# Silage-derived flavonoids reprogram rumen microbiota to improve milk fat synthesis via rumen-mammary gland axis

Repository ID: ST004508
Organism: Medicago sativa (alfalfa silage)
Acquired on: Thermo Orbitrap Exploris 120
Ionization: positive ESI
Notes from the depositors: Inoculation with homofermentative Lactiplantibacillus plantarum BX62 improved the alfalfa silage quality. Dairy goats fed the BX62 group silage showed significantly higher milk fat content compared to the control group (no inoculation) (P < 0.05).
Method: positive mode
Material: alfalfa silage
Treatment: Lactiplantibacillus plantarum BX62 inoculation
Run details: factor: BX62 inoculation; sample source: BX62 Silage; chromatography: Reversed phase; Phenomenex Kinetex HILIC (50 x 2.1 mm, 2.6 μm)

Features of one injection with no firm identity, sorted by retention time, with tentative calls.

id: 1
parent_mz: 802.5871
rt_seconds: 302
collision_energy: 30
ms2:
  - [89.0596, 14, "C4H9O2+"]
  - [133.0860, 12, "C6H13O3+"]
  - [177.1121, 4]
  - [283.2629, 100, "C18H35O2+"]
  - [284.2663, 11]
  - [802.5876, 7, "C40H84NO14+ (precursor)"]
Interpretation: Likely CCCCCCCCCCCCCCCC(=O)OCCOCCOCCOCCOCCOCCOCCOCCOCCOCCOCCOCCO or a close isomer (C40H80O14, [M+NH4]+). Class: Fatty Acyls. Estimated probability 0.72.
Structure candidates for C40H80O14 [M+NH4]+, most likely first: CCCCCCCCCCCCCCCC(=O)OCCOCCOCCOCCOCCOCCOCCOCCOCCOCCOCCOCCO (0.72) | none of these (0.28)

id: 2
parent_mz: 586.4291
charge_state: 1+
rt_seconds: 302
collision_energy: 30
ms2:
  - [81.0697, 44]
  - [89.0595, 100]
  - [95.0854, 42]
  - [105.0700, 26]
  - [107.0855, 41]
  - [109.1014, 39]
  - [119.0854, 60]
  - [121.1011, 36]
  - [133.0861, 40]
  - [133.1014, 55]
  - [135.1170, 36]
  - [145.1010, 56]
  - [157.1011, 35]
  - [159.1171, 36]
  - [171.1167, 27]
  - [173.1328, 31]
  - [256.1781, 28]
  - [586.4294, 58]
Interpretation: Ranked ion formulas (unconfirmed): C32H60NO8+, score 0.17. Low-mass fragments fit 173.1328 C13H17+, 171.1167 C13H15+, 159.1171 C12H15+, 157.1011 C12H13+, 145.1010 C11H13+, 135.1170 C10H15+, 133.1014 C10H13+, 133.0861 C6H13O3+, 121.1011 C9H13+, 119.0854 C9H11+, 109.1014 C8H13+, 107.0855 C8H11+, 105.0700 C8H9+, 95.0854 C7H11+, 89.0595 C4H9O2+, 81.0697 C6H9+. Possible markers: 133.0861 (polyethylene glycol unit), 89.0595 (polyethylene glycol unit).

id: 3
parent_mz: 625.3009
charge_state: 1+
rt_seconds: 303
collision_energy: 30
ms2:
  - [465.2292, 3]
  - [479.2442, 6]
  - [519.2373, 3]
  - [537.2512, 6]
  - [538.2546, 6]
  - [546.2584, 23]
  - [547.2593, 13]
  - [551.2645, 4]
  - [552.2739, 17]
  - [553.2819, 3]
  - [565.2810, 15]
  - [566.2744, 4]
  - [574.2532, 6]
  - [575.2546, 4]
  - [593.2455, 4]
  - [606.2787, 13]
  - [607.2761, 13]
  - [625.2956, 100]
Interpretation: Losses from the precursor: C2H4O2 to 565.2810, C6H10O4 to 479.2442.

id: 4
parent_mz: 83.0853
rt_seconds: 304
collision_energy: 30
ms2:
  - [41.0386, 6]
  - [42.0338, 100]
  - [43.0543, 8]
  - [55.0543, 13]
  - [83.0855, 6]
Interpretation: Ion formula C6H11+; adduct and structure open. Possibly formed in the source. Some main peaks are unassigned, so the spectrum may be mixed.

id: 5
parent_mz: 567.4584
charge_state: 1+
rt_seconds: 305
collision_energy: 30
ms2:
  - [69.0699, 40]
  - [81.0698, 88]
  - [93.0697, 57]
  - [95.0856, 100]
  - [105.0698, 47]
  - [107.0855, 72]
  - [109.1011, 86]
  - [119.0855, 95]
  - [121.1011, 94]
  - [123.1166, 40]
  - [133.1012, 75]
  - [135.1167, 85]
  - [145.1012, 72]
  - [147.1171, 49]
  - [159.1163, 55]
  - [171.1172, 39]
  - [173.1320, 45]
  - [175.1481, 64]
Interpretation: Ranked ion formulas (unconfirmed): C29H63N2O8+, score 0.09. Low-mass fragments fit 173.1320 C13H17+, 171.1172 C13H15+, 159.1163 C12H15+, 147.1171 C11H15+, 145.1012 C11H13+, 135.1167 C10H15+, 133.1012 C10H13+, 123.1166 C9H15+, 121.1011 C9H13+, 119.0855 C9H11+, 109.1011 C8H13+, 107.0855 C8H11+, 105.0698 C8H9+, 95.0856 C7H11+, 93.0697 C7H9+, 81.0698 C6H9+, 69.0699 C5H9+.

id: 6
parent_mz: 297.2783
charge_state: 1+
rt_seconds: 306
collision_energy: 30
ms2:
  - [57.0699, 59, "C4H9+"]
  - [69.0699, 76, "C5H9+"]
  - [71.0855, 47, "C5H11+"]
  - [81.0697, 46, "C6H9+"]
  - [83.0854, 73, "C6H11+"]
  - [85.1012, 22, "C6H13+"]
  - [95.0854, 55, "C7H11+"]
  - [97.0647, 25, "C6H9O+"]
  - [97.1010, 65, "C7H13+"]
  - [107.0852, 22, "C8H11+ loss of C11H26O2"]
  - [109.1010, 33, "C8H13+ loss of C11H24O2"]
  - [111.1168, 33, "C8H15+ loss of C11H22O2"]
  - [121.1010, 49, "C9H13+ loss of C10H24O2"]
  - [135.1166, 59, "C10H15+ loss of C9H22O2"]
  - [149.1323, 52, "C11H17+ loss of C8H20O2"]
  - [163.1479, 25, "C12H19+ loss of C7H18O2"]
  - [247.2419, 100, "C18H31+ loss of CH6O2"]
  - [265.2526, 69, "C18H33O+ loss of CH4O"]
Interpretation: A weak lead: FA 18:1 methyl ester, C19H36O2, [M+H]+. Estimated probability 0.65.

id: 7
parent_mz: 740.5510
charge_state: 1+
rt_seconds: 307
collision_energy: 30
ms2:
  - [81.0698, 3]
  - [89.0596, 23, "C4H9O2+"]
  - [95.0853, 3]
  - [133.0860, 16, "C6H13O3+"]
  - [134.0895, 4]
  - [177.1119, 4, "C8H17O4+"]
  - [283.2627, 7, "C18H35O2+"]
  - [309.2787, 87, "C20H37O2+"]
  - [310.2822, 100]
  - [311.2851, 23]
Interpretation: C38H78NO12+; most likely C38H74O12 as [M+NH4]+. No structure assigned. Class: Fatty Acyls. Estimated probability 0.95.
Structure candidates for C38H74O12 [M+NH4]+, most likely first: CCCCCCCCC=CCCCCCCCC(=O)OCCOCCOCCOCCOCCOCCOCCOCCOCCOCCO (in silico) (0.22) | none of these (0.78)

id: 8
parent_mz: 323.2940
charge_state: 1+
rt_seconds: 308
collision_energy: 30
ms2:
  - [57.0699, 28, "C4H9+"]
  - [69.0699, 63, "C5H9+"]
  - [81.0697, 43, "C6H9+"]
  - [83.0855, 66, "C6H11+"]
  - [95.0854, 47, "C7H11+"]
  - [97.1011, 73, "C7H13+"]
  - [109.1009, 34, "C8H13+"]
  - [111.1166, 37, "C8H15+"]
  - [123.1167, 21, "C9H15+"]
  - [133.1011, 20, "C10H13+ loss of C11H26O2"]
  - [135.1168, 27, "C10H15+ loss of C11H24O2"]
  - [147.1169, 19, "C11H15+ loss of C10H24O2"]
  - [149.1324, 19, "C11H17+ loss of C10H22O2"]
  - [161.1324, 24, "C12H17+ loss of C9H22O2"]
  - [175.1482, 25, "C13H19+ loss of C8H20O2"]
  - [245.2261, 76, "C18H29+ loss of C3H10O2"]
  - [263.2368, 100, "C18H31O+ loss of C3H8O"]
  - [323.2965, 23, "C21H39O2+ (precursor)"]
Interpretation: A weak lead: FA 18:2 ester of propanol, C21H38O2, [M+H]+. Estimated probability 0.69.

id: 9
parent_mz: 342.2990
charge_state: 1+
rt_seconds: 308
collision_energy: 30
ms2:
  - [57.0698, 13, "C4H9+"]
  - [69.0700, 4]
  - [71.0854, 8, "C5H11+"]
  - [81.0697, 8, "C6H9+"]
  - [83.0856, 8, "C6H11+"]
  - [86.0600, 100, "C4H8NO+"]
  - [87.0441, 7, "C4H7O2+"]
  - [95.0853, 6, "C7H11+"]
  - [97.1012, 6, "C7H13+"]
  - [104.0705, 33, "C4H10NO2+"]
  - [109.1009, 5, "C8H13+"]
  - [111.1170, 3]
  - [123.1168, 5, "C9H15+"]
  - [141.1273, 8, "C9H17O+"]
  - [282.2792, 20, "C18H36NO+ loss of C2H4O2"]
  - [299.2581, 12, "C18H35O3+ loss of C2H5N"]
  - [300.2574, 8]
  - [342.2984, 9, "C20H40NO3+ (precursor)"]
Interpretation: [M+H]+ of C20H39NO3; a weak lead is GABA-C16:0, CCCCCCCCCCCCCCCC(=O)NCCCC(=O)O or something close to it. Class: Fatty Acyls. Estimated probability 0.65.
Structure candidates for C20H39NO3 [M+H]+, most likely first: GABA-C16:0, CCCCCCCCCCCCCCCC(=O)NCCCC(=O)O (0.65) | none of these (0.35)

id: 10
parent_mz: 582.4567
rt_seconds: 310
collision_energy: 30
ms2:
  - [62.0600, 13]
  - [81.0698, 12, "C6H9+"]
  - [93.0699, 10, "C7H9+"]
  - [95.0854, 12, "C7H11+"]
  - [107.0854, 15, "C8H11+"]
  - [109.1012, 15, "C8H13+"]
  - [119.0854, 20, "C9H11+"]
  - [121.1012, 15, "C9H13+"]
  - [133.1012, 16, "C10H13+"]
  - [135.1169, 10, "C10H15+"]
  - [145.1013, 17, "C11H13+"]
  - [147.1167, 12, "C11H15+"]
  - [157.1010, 11, "C12H13+"]
  - [159.1168, 9, "C12H15+"]
  - [283.2631, 100, "C18H35O2+"]
  - [284.2662, 11]
  - [304.2634, 70, "C20H34NO+"]
  - [322.2734, 12]
Interpretation: Ion formula C30H64NO9+; adduct and structure open. This scan alone may not settle the call. Estimated probability 0.97. The spectrum may be mixed.

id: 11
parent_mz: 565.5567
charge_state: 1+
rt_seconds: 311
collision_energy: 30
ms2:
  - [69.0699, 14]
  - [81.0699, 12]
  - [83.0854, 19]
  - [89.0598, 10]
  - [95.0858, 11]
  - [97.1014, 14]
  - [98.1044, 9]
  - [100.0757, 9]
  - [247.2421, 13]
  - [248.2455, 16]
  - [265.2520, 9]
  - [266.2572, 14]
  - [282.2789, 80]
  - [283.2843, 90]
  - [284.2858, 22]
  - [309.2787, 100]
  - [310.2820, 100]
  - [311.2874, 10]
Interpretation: The ion at 283.2843 would be the monomer if this is a proton-bound dimer. Low-mass fragments fit 100.0757 C5H10NO+, 97.1014 C7H13+, 95.0858 C7H11+, 89.0598 C4H9O2+, 83.0854 C6H11+, 81.0699 C6H9+, 69.0699 C5H9+.

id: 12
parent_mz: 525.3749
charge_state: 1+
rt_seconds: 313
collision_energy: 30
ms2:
  - [57.0697, 1, "C4H9+"]
  - [60.0443, 1]
  - [71.0854, 1, "C5H11+"]
  - [81.0697, 1, "C6H9+"]
  - [89.0597, 2]
  - [133.0853, 1]
  - [298.2733, 1]
  - [327.2010, 1]
  - [525.3756, 100, "C28H54NaO7+ (precursor)"]
Interpretation: Ion formula probably C28H54NaO7+. This spectrum alone may not be enough to confirm it. Estimated probability 0.76.

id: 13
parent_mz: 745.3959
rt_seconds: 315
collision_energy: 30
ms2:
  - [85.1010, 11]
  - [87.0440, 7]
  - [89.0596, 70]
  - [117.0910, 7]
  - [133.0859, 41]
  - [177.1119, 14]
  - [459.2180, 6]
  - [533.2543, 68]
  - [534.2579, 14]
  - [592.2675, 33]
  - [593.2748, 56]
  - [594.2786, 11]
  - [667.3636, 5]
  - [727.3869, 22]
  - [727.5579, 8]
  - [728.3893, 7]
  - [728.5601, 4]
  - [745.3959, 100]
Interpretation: Losses from the precursor: H2O to 727.3869. Low-mass fragments fit 133.0859 C6H13O3+, 117.0910 C6H13O2+, 89.0596 C4H9O2+, 87.0440 C4H7O2+, 85.1010 C6H13+. Possible markers: 133.0859 (polyethylene glycol unit), 89.0596 (polyethylene glycol unit). The spectrum may be mixed.

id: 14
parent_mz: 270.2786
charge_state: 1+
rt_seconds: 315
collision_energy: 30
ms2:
  - [57.0699, 3, "C4H9+"]
  - [69.0700, 1, "C5H9+"]
  - [71.0856, 1, "C5H11+ loss of C12H25NO"]
  - [74.0600, 1, "C3H8NO+ loss of C14H28"]
  - [88.0757, 5, "C4H10NO+ loss of C13H26"]
  - [102.0913, 3, "C5H12NO+ loss of C12H24"]
  - [116.1070, 1, "C6H14NO+ loss of C11H22"]
  - [159.0205, 2]
  - [215.0837, 1]
  - [270.2790, 100, "C17H36NO+ (precursor)"]
Interpretation: [M+H]+ of C17H35NO; a weak lead is Heptadecanamide, CCCCCCCCCCCCCCCCC(N)=O or something close to it. Class: Fatty Acyls. Estimated probability 0.57.
Structure candidates for C17H35NO [M+H]+, most likely first: Heptadecanamide, CCCCCCCCCCCCCCCCC(N)=O (0.57) | none of these (0.43)

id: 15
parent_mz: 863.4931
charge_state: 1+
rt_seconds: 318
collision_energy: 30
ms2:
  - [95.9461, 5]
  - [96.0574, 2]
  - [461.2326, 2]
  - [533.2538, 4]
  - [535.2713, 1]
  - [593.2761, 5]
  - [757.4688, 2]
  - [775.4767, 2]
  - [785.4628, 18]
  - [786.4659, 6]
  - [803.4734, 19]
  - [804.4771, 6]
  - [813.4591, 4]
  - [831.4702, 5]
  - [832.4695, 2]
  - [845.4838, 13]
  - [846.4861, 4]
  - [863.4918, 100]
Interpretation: Losses from the precursor: H2O to 845.4838, C2H4O2 to 803.4734.

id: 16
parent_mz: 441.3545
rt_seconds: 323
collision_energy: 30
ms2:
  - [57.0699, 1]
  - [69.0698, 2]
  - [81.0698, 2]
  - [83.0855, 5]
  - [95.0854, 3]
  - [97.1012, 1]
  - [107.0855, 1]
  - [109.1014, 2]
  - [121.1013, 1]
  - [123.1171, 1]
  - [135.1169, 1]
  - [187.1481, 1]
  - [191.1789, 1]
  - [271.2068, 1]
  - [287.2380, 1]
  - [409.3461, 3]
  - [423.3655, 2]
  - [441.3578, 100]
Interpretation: Low-mass fragments fit 135.1169 C10H15+, 123.1171 C9H15+, 121.1013 C9H13+, 109.1014 C8H13+, 107.0855 C8H11+, 97.1012 C7H13+, 95.0854 C7H11+, 83.0855 C6H11+, 81.0698 C6H9+, 69.0698 C5H9+, 57.0699 C4H9+. The spectrum may be mixed.

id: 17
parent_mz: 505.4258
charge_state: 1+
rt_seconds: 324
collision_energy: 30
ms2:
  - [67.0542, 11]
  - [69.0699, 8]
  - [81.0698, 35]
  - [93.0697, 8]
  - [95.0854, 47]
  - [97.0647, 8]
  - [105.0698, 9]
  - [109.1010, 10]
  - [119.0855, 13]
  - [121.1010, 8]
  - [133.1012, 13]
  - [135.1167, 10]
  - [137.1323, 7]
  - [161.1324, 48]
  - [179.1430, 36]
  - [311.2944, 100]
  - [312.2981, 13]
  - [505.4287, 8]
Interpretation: Ranked ion formulas (unconfirmed): C32H57O4+, score 0.54. Top candidate: [M+H]+ of C32H56O4. Assuming C32H57O4+: fragment formulas: 311.2944 C20H39O2+, 179.1430 C12H19O+, 161.1324 C12H17+, 137.1323 C10H17+, 135.1167 C10H15+, 133.1012 C10H13+, 121.1010 C9H13+, 119.0855 C9H11+, 109.1010 C8H13+, 105.0698 C8H9+, 97.0647 C6H9O+, 95.0854 C7H11+, 93.0697 C7H9+, 81.0698 C6H9+, 69.0699 C5H9+, 67.0542 C5H7+.

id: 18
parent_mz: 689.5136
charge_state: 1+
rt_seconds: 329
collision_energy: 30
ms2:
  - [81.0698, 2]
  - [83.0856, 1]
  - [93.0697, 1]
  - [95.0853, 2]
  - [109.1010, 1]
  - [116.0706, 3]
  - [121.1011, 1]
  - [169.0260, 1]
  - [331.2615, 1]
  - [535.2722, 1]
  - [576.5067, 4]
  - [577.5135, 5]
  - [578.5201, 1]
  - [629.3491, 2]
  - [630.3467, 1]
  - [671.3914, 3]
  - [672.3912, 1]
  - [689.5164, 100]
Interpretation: Low-mass fragments fit 121.1011 C9H13+, 116.0706 C5H10NO2+, 109.1010 C8H13+, 95.0853 C7H11+, 93.0697 C7H9+, 83.0856 C6H11+, 81.0698 C6H9+.

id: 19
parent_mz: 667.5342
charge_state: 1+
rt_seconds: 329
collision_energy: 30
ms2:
  - [71.0855, 22, "C5H11+"]
  - [73.0649, 5, "C4H9O+"]
  - [81.0699, 7, "C6H9+"]
  - [83.0854, 8, "C6H11+"]
  - [85.1011, 19, "C6H13+"]
  - [87.0440, 8, "C4H7O2+"]
  - [89.0596, 100]
  - [95.0853, 8, "C7H11+"]
  - [97.1011, 9, "C7H13+"]
  - [109.1010, 5, "C8H13+"]
  - [117.0910, 7, "C6H13O2+"]
  - [133.0859, 58]
  - [177.1117, 15]
  - [341.3410, 4, "C22H45O2+"]
  - [387.2892, 6]
  - [595.2818, 6]
  - [623.5067, 5]
  - [667.5343, 16, "C36H75O10+ (precursor)"]
Interpretation: C36H75O10+; most likely C36H74O10 as [M+H]+. No structure assigned. Class: Organooxygen compounds. Estimated probability 0.88.
Structure candidates for C36H74O10 [M+H]+, most likely first: CCCCCCCCCCCCCCCCCCOCCOCCOCCOCCOCCOCCOCCOCCOCCO (0.53) | none of these (0.47)

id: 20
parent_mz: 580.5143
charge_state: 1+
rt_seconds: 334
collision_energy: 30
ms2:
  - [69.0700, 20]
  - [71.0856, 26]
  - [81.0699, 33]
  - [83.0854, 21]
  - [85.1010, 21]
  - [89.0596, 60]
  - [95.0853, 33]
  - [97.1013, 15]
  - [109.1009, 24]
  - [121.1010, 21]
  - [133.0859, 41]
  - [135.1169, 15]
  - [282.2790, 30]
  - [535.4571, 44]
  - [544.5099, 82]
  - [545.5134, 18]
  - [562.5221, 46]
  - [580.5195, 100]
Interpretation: Losses from the precursor: C2H7N to 535.4571. Low-mass fragments fit 135.1169 C10H15+, 133.0859 C6H13O3+, 121.1010 C9H13+, 109.1009 C8H13+, 97.1013 C7H13+, 95.0853 C7H11+, 89.0596 C4H9O2+, 85.1010 C6H13+, 83.0854 C6H11+, 81.0699 C6H9+, 71.0856 C5H11+, 69.0700 C5H9+. Possible markers: 133.0859 (polyethylene glycol unit), 89.0596 (polyethylene glycol unit).

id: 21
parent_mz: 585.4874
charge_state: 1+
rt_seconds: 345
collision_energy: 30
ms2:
  - [67.0543, 17, "C5H7+"]
  - [69.0699, 17, "C5H9+"]
  - [81.0698, 35, "C6H9+"]
  - [83.0855, 16, "C6H11+"]
  - [93.0698, 19, "C7H9+"]
  - [95.0854, 35, "C7H11+"]
  - [107.0856, 20, "C8H11+"]
  - [109.1011, 28, "C8H13+"]
  - [119.0857, 16, "C9H11+"]
  - [121.1012, 29, "C9H13+"]
  - [123.1169, 14, "C9H15+"]
  - [133.1011, 16, "C10H13+"]
  - [135.1168, 27, "C10H15+"]
  - [149.1323, 16, "C11H17+"]
  - [256.2639, 13]
  - [277.2162, 100, "C18H29O2+"]
  - [306.2794, 11]
  - [568.4991, 12]
Interpretation: Ion formula probably C38H65O4+. Estimated probability 0.53.

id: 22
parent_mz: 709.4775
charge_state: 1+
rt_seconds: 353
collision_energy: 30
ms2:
  - [81.0698, 10, "C6H9+"]
  - [95.0854, 10, "C7H11+"]
  - [134.9818, 82, "CH5NaO4P+"]
  - [439.2034, 10]
  - [453.2350, 6]
  - [495.2658, 31]
  - [496.2689, 15]
  - [551.3292, 23]
  - [552.3317, 13]
  - [575.5025, 31]
  - [596.4719, 12]
  - [597.4846, 100]
  - [598.4879, 23]
  - [607.3906, 17]
  - [608.3940, 12]
  - [663.4526, 14]
  - [664.4562, 14]
  - [709.4776, 94, "C38H71NaO8P+ (precursor)"]
Interpretation: C38H71NaO8P+; most likely C38H71O8P as [M+Na]+. No structure assigned. Class: Glycerophospholipids. Estimated probability 0.89.
Structure candidates for C38H71O8P [M+Na]+, most likely first: CCCCCC=CCC=CCCCCCCCC(=O)OC(COC(=O)CCCCCCCCCCCCCCC)COP(=O)(O)OC (0.30) | CCCC=CCC=CCCCCCCCC(=O)OC(COC(=O)CCCCCCCCCCCCCCCCC)COP(=O)(O)OC (0.05) | CCCCCCC=CCC=CCCCCCCCC(=O)OC(COC(=O)CCCCCCCCCCCCCC)COP(=O)(O)OC (0.05) | CCCCC=CCCCCCCCC(=O)OCC(COP(=O)(O)OC)OC(=O)CCCCCCCCCC=CCCCCCCCC (0.04) | CCCCC=CCC=CCCCCCCCC(=O)OC(COC(=O)CCCCCCCCCCCCCCCC)COP(=O)(O)OC (0.03) | none of these (0.53)

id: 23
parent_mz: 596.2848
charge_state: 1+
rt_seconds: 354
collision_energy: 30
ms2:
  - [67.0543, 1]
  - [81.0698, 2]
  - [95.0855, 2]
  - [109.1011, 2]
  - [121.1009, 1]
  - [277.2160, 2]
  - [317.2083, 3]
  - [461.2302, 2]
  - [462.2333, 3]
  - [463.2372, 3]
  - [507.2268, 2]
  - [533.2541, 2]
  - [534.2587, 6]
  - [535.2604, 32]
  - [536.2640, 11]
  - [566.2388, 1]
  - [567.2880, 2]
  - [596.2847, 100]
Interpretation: Low-mass fragments fit 109.1011 C8H13+, 95.0855 C7H11+, 81.0698 C6H9+.

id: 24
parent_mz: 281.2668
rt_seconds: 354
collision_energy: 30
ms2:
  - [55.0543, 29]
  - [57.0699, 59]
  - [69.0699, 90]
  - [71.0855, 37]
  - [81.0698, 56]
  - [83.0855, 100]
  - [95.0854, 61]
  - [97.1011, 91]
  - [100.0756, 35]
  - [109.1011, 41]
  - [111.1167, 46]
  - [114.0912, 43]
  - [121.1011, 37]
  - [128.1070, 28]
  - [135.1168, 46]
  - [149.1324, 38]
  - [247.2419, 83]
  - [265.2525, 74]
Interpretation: A weak lead: FA 18:2 amide, C18H33NO, [M+H]+. What was isolated is the M+1 isotope of that ion. Estimated probability 0.62.

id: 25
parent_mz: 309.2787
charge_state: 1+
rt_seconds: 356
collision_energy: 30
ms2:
  - [62.9818, 35]
  - [67.0543, 47, "C5H7+"]
  - [69.0698, 73, "C5H9+"]
  - [81.0698, 80, "C6H9+"]
  - [83.0855, 72, "C6H11+"]
  - [93.0698, 36, "C7H9+"]
  - [95.0854, 72, "C7H11+"]
  - [97.1011, 78, "C7H13+"]
  - [107.0856, 32, "C8H11+"]
  - [109.1012, 53, "C8H13+"]
  - [121.1017, 39, "C9H13+ loss of C11H24O2"]
  - [135.1170, 49, "C10H15+ loss of C10H22O2"]
  - [149.1333, 39, "C11H17+ loss of C9H20O2"]
  - [166.0838, 58]
  - [245.2267, 100, "C18H29+ loss of C2H8O2"]
  - [250.1781, 31]
  - [263.2378, 84, "C18H31O+ loss of C2H6O"]
  - [309.2786, 32, "C20H37O2+ (precursor)"]
Interpretation: Ion formula C20H37O2+; adduct and structure open. Class: Fatty Acyls. Estimated probability 1.00.
